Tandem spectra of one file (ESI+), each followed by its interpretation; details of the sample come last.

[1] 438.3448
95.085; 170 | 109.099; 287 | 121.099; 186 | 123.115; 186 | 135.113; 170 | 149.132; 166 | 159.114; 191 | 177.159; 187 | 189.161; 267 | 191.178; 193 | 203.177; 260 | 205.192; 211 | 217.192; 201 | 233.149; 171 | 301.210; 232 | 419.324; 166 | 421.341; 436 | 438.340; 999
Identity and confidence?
Ion formula C30H45O2+; adduct and structure open. The selected precursor is its M+1 isotope peak. Retention time: 11.2 min.

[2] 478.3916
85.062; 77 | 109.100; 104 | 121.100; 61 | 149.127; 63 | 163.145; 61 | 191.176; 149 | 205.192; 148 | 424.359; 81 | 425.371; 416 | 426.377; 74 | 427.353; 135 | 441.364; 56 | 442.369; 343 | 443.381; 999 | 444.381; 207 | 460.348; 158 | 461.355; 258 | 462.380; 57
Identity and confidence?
Ion formula C29H52NO4+; adduct and structure open. This scan alone may not settle the call. Some main peaks are unassigned, so the spectrum may be mixed. Retention time: 11.2 min.

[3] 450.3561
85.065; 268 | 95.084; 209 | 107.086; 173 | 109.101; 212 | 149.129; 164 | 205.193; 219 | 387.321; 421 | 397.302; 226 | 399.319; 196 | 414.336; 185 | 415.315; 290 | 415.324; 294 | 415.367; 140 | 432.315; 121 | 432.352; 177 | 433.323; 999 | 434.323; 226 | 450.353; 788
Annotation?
Tentative composition C27H48NO4+. Estimated probability 0.54. Retention time: 11.2 min.
Assigned peaks: 450.353 = C27H48NO4+ precursor | 434.323 = C26H44NO4+ | 415.324 = C27H43O3+ | 415.315 = C27H43O3+ | 414.336 = C27H44NO2+ | 387.321 = C26H43O2+ | 109.101 = C8H13+ | 107.086 = C8H11+ | 95.084 = C7H11+ | 85.065 = C5H9O+

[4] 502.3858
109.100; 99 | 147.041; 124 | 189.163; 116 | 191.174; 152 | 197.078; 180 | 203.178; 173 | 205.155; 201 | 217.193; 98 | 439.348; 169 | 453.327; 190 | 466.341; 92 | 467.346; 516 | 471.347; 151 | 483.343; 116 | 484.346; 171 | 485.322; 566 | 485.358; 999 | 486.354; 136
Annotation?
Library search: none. Formula: undetermined. Mass differences fit NH3 to 485.358, H2O + NH3 to 467.346. Retention time: 11.2 min.

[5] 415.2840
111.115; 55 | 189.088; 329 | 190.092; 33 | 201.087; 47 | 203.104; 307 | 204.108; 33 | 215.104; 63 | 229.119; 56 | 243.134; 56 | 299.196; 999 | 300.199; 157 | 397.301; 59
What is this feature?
Tentative composition C24H40NaO4+. Another ion of the same compound would help confirm this. Estimated probability 0.52. Retention time: 11.2 min.
Assigned peaks: 299.196 = C18H28NaO2+ | 243.134 = C14H20NaO2+ | 229.119 = C13H18NaO2+ | 203.104 = C11H16NaO2+ | 201.087 = C11H14NaO2+ | 189.088 = C10H14NaO2+ | 111.115 = C8H15+

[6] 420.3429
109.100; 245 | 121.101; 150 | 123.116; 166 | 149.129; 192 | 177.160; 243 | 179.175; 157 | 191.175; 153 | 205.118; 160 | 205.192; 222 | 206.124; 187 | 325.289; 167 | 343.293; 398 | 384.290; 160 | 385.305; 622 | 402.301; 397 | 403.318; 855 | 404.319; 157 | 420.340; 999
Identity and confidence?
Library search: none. Tentative formulas, best first: C21H46N3O5+ 0.69; C24H47NNaO3+ 0.15. If C21H46N3O5+: main product ions: 403.318 C21H43N2O5+, 385.305 C21H41N2O4+, 343.293 C19H39N2O3+, 205.118 C8H17N2O4+, 123.116 C9H15+, 109.100 C8H13+. Mass differences fit NH3 to 403.318, H2O + NH3 to 385.305. Retention time: 11.2 min.

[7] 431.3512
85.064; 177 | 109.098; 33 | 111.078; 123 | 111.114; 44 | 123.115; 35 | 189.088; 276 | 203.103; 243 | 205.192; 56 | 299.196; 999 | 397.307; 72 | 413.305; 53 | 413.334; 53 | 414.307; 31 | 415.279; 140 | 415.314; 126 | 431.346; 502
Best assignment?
Tentative composition C28H47O3+. This scan alone may not settle the call. Some main peaks are unassigned, so the spectrum may be mixed. Retention time: 11.3 min.

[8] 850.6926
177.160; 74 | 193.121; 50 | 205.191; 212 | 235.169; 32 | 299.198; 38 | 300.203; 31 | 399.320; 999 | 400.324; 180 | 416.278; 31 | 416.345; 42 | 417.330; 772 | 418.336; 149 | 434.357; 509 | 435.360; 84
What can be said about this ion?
C54H92NO6+; most likely C27H44O3 as [2M+NH4]+. No structure assigned. Another ion of the same compound would help confirm this. Estimated probability 0.85. Retention time: 11.3 min.
Assigned peaks: 399.320 = C27H43O2+ | 193.121 = C12H17O2+

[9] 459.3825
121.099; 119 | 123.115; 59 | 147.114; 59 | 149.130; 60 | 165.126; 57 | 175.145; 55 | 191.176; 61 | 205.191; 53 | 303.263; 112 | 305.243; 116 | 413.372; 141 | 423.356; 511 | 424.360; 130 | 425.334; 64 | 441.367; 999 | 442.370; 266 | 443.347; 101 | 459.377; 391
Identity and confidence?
Ion formula C30H51O3+; adduct and structure open. Another ion of the same compound would help confirm this. Retention time: 11.3 min.

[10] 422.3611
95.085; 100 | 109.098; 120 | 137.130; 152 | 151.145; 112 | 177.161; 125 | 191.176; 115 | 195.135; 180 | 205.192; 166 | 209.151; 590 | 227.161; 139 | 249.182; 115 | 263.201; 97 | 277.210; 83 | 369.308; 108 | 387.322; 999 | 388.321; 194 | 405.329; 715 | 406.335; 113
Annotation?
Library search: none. Formula: undetermined. Mass differences fit H2O + NH3 to 387.322. Retention time: 11.3 min.

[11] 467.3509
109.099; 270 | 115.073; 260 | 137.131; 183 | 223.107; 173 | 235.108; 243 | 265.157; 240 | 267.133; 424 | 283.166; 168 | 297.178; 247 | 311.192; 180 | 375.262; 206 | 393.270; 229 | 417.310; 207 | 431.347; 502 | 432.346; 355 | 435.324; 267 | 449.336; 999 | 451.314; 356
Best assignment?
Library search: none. Formula: undetermined. Mass differences fit CH4O to 435.324. Retention time: 11.3 min.

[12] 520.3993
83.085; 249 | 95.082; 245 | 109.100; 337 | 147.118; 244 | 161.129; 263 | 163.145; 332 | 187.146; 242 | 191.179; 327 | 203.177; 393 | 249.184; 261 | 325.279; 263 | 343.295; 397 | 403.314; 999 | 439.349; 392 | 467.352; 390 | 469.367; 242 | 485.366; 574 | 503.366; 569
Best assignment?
Tentative composition C31H54NO5+. Estimated probability 0.73. Retention time: 11.4 min.
Assigned peaks: 503.366 = C31H51O5+ | 485.366 = C31H49O4+ | 467.352 = C31H47O3+ | 343.295 = C24H39O+ | 249.184 = C16H25O2+ | 187.146 = C14H19+ | 147.118 = C11H15+ | 109.100 = C8H13+ | 83.085 = C6H11+

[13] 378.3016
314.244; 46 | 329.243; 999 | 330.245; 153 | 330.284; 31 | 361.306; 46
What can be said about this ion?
C23H40NO3+; most likely C23H36O3 as [M+NH4]+. No structure assigned. This scan alone may not settle the call. Estimated probability 0.78. Retention time: 11.4 min.
Assigned peaks: 329.243 = C22H33O2+ | 314.244 = C21H32NO+

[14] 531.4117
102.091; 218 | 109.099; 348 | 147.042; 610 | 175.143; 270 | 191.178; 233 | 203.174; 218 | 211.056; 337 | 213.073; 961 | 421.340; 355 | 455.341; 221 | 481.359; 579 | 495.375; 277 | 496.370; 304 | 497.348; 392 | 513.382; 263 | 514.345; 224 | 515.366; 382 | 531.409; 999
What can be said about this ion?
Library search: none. Formula: undetermined. Mass differences fit H2O + NH3 to 496.370. Retention time: 11.5 min.

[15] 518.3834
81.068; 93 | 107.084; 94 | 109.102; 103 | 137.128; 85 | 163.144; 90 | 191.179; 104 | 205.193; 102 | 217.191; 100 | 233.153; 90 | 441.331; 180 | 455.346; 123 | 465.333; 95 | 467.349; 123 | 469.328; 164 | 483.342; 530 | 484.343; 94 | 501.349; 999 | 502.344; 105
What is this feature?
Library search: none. Formula: undetermined. Mass differences fit H2O + NH3 to 483.342. By mass alone: 109.102 C8H13+. Retention time: 11.6 min.

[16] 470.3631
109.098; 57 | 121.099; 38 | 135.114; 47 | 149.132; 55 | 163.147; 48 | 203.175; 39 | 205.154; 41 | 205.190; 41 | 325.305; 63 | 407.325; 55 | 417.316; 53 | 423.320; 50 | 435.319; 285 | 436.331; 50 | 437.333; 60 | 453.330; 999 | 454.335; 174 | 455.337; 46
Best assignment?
Tentative composition C30H48NO3+. Another ion of the same compound would help confirm this. Retention time: 11.6 min.

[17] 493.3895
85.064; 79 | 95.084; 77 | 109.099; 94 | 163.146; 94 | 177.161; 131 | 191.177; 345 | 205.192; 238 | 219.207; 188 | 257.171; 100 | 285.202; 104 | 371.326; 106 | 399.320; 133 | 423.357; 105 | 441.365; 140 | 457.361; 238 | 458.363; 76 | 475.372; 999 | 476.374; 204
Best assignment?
Tentative composition C30H53O5+. Another ion of the same compound would help confirm this. Estimated probability 0.65. Retention time: 11.6 min.
Assigned peaks: 475.372 = C30H51O4+ | 457.361 = C30H49O3+ | 371.326 = C26H43O+ | 163.146 = C12H19+ | 109.099 = C8H13+ | 95.084 = C7H11+ | 85.064 = C5H9O+

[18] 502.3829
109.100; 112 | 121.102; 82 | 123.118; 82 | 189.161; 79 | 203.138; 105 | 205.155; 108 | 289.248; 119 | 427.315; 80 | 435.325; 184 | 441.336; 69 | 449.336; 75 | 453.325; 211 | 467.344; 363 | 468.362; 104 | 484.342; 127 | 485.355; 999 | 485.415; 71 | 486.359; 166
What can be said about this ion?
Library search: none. Formula: undetermined. Mass differences fit NH3 to 485.355, H2O + NH3 to 467.344. By mass alone: 123.118 C9H15+. Retention time: 11.6 min.

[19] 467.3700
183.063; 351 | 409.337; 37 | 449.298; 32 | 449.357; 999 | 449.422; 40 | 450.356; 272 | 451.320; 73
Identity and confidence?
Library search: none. Tentative formulas, best first: C26H52NaO5+ 0.11. Mass differences fit H2O to 449.357. Retention time: 11.7 min.

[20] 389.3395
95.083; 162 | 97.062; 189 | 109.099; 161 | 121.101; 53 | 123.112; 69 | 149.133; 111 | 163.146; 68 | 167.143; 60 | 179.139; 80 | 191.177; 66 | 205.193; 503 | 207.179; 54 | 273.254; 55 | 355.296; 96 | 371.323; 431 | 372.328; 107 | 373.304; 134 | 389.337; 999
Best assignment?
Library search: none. Formula: undetermined. Retention time: 11.7 min.

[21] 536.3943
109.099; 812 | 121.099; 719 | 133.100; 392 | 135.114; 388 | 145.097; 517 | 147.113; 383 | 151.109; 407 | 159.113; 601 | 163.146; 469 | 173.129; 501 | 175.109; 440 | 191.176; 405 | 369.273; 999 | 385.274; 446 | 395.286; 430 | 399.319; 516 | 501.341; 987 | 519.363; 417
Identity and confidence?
Tentative composition C31H54NO6+. Another ion of the same compound would help confirm this. Some main peaks are unassigned, so the spectrum may be mixed. Retention time: 11.8 min.

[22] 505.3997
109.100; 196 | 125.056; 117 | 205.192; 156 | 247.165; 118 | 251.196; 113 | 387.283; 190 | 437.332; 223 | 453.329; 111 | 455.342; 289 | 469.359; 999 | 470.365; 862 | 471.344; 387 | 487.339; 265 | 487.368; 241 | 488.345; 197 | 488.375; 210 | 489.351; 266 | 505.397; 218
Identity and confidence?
Tentative composition C30H53N2O4+. Another ion of the same compound would help confirm this. Estimated probability 0.54. Retention time: 11.8 min.
Assigned peaks: 505.397 = C30H53N2O4+ precursor | 488.375 = C30H50NO4+ | 470.365 = C30H48NO3+ | 437.332 = C25H45N2O4+ | 251.196 = C11H27N2O4+ | 247.165 = C11H23N2O4+ | 125.056 = C2H9N2O4+ | 109.100 = C8H13+

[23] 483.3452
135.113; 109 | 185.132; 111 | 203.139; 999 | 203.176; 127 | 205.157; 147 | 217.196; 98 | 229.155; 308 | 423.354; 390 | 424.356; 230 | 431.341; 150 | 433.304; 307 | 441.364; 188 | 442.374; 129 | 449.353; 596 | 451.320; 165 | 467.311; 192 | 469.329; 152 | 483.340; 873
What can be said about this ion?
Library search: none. Formula: undetermined. Mass differences fit CH4O to 451.320, H2S to 449.353. Retention time: 11.9 min.

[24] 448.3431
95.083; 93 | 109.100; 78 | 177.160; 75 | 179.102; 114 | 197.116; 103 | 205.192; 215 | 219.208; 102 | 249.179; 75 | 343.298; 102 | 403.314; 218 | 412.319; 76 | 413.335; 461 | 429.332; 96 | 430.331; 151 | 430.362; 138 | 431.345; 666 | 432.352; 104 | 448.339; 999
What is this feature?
Tentative composition C27H46NO4+. Some main peaks are unassigned, so the spectrum may be mixed. Retention time: 11.9 min.

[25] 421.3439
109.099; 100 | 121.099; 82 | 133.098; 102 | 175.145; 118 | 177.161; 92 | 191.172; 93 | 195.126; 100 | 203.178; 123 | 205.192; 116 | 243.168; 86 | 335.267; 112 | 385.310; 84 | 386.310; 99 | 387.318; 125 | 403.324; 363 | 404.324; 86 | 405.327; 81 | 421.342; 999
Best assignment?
Tentative composition C30H45O+. Another ion of the same compound would help confirm this. Retention time: 11.9 min.

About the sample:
Species: Euphorbia platyclada
Instrument: Maxis II q-TOF
Preparation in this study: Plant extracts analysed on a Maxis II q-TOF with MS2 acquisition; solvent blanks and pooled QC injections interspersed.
Study: Various plant parts
MassIVE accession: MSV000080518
